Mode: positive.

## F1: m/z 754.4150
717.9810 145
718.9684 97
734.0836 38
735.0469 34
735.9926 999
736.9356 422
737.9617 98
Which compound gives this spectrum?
Best ion formula, uncertain: C43H56N5O7+. Much of the strong signal is not assigned to this ion. tR 5.3 min.

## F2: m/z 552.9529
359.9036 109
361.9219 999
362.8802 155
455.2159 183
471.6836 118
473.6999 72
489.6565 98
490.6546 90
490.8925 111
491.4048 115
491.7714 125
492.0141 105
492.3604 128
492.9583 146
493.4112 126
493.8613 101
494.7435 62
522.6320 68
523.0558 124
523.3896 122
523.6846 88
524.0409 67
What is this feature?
Likely inorganic or metal-containing ion. Estimated probability 0.65. tR 18.3 min.

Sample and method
Organism: Fungi
Instrument: amaZon X
Preparation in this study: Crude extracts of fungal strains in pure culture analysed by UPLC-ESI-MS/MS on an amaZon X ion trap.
Study design: Crude extracts of many fungal strains isolated from plant root endosphere were profiled by UPLC-ESI-MS/MS for chemotaxonomy. Each run is a different strain in pure culture.
This injection: material: crude extract of pure fungal culture; setting: root endosphere isolate; method: UPLC-ESI-MS/MS, amaZon X
Study: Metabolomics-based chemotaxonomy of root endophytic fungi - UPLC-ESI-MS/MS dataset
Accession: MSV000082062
